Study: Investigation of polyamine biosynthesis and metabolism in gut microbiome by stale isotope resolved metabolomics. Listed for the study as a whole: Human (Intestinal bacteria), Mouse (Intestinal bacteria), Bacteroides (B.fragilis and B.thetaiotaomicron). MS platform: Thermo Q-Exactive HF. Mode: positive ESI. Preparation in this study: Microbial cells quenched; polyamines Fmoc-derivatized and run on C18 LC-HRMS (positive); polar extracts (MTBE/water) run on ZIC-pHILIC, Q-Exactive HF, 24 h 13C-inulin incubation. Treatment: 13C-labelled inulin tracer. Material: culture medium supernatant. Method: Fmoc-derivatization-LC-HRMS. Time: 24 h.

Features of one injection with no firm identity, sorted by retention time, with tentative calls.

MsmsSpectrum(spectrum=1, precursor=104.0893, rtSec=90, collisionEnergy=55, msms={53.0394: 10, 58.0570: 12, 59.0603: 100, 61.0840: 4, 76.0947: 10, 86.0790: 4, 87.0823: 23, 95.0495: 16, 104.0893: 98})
No confident match or formula. The spectrum may be mixed.

MsmsSpectrum(spectrum=2, precursor=221.1257, rtSec=91, collisionEnergy=55, msms={57.0708: (17, "C4H9+ (loss of C6H9N2NaO2)"), 58.0659: (75, "C3H8N+ (loss of C7H10NNaO2)"), 73.0474: 14, 79.0546: (8, "C6H7+ (loss of C4H11N2NaO2)"), 81.0704: (43, "C6H9+ (loss of C4H9N2NaO2)"), 84.0813: (8, "C5H10N+ (loss of C5H8NNaO2)"), 91.0582: 50, 95.0857: (8, "C7H11+ (loss of C3H7N2NaO2)"), 102.0918: (48, "C5H12NO+ (loss of C5H6NNaO)"), 107.0494: (30, "C7H7O+ (loss of C3H11N2NaO)"), 122.0577: (79, "C5H9NNaO+ (loss of C5H9NO)"), 123.1168: (35, "C9H15+ (loss of CH3N2NaO2)"), 130.0650: (75, "C9H8N+ (loss of CH10NNaO2)"), 132.0443: 67, 134.0598: (34, "C8H8NO+ (loss of C2H10NNaO)"), 157.0759: 38, 158.0599: 100, 175.0865: 29})
Ion formula C10H18N2NaO2+; adduct and structure open. Another ion of the same compound would help confirm this.

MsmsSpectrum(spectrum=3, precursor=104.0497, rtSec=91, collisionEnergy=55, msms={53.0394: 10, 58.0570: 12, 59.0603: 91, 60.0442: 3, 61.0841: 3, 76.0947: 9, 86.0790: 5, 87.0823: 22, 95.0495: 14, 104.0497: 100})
Ion formula C7H6N+; adduct and structure open. This scan alone may not settle the call. The spectrum may be mixed.

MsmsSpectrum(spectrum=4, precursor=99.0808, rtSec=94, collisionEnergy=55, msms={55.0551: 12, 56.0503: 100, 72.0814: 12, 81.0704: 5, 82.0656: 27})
Small ions: 81.0704 C6H9+.

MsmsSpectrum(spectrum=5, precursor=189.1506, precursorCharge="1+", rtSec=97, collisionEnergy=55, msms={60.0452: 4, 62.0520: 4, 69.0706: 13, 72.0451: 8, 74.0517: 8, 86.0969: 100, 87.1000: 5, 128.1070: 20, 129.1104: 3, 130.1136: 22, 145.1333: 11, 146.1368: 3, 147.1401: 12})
N-(5-acetamidopentyl)acetamide, CC(=O)NCCCCCNC(C)=O; C9H18N2O2, [M+H]+. No standard was run. Likely class: Carboxylic acids and derivatives. The selected precursor is its M+2 isotope peak.

MsmsSpectrum(spectrum=6, precursor=101.0964, rtSec=108, collisionEnergy=55, msms={55.0551: (18, "C4H7+ (loss of C2H6O)"), 56.0503: 40, 57.0536: 4, 57.0707: (7, "C4H9+ (loss of C2H4O)"), 59.0499: (17, "C3H7O+ (loss of C3H6)"), 60.9873: 5, 69.0342: 12, 72.0815: 5, 73.0654: (100, "C4H9O+ (loss of C2H4)"), 74.0607: 6, 74.0687: 3, 74.0970: 4, 78.9976: 11, 82.0657: 11, 82.0735: 5, 97.0079: 40})
Ion formula probably C6H13O+. The spectrum may be mixed.
Structure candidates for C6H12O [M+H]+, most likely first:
- 2-ethyl-2-methylcyclopropan-1-ol, CCC1(C)CC1O, p=9%
- 2-Methylpentanal, CCCC(C)C=O, p=8%
- 2-Hexanone, CCCCC(C)=O, p=7%
- 1-ethoxy-2-methylcyclopropane, CCOC1CC1C, p=5%
- other, p=71%

MsmsSpectrum(spectrum=7, precursor=201.1230, precursorCharge="1+", rtSec=110, collisionEnergy=55, msms={60.0452: (65, "C2H6NO+ (loss of C7H11NO2)"), 70.0294: (9, "C3H4NO+ (loss of C6H13NO2)"), 72.0450: (16, "C3H6NO+ (loss of C6H11NO2)"), 86.0969: (100, "C5H12N+ (loss of C4H5NO3)"), 87.0558: (6, "C3H7N2O+ (loss of C6H10O2)"), 114.0914: (13, "C6H12NO+ (loss of C3H5NO2)"), 126.0912: (6, "C7H12NO+ (loss of C2H5NO2)"), 128.1067: (13, "C7H14NO+ (loss of C2H3NO2)"), 141.1020: (5, "C7H13N2O+ (loss of C2H4O2)"), 153.1022: (9, "C8H13N2O+ (loss of CH4O2)")})
Ion C9H17N2O3+, likely [M+H]+ of C9H16N2O3; structure open. Likely class: Carboxylic acids and derivatives.
Structure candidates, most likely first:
- CC(C)CC1N=C(O)C(CO)N=C1O as [M+H]+, p=30%
- Cyclo-(Ile-Ser), CCC(C)C1NC(=O)C(CO)NC1=O as [M+H]+, p=14%
- Serylleucine, CC(C)CC(NC(=O)C(N)CO)C(=O)O as [M+H-H2O]+, p=5%
- other, p=51%

MsmsSpectrum(spectrum=8, precursor=239.1485, precursorCharge="1+", rtSec=112, collisionEnergy=55, msms={89.0601: (100, "C4H9O2+ (loss of C6H14O4)")})
[M+H]+ of C10H22O6; best candidate, uncertain: pentaethylene glycol, OCCOCCOCCOCCOCCO. Likely class: Organooxygen compounds.
Structure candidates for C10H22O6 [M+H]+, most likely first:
- pentaethylene glycol, OCCOCCOCCOCCOCCO, p=58%
- other, p=42%
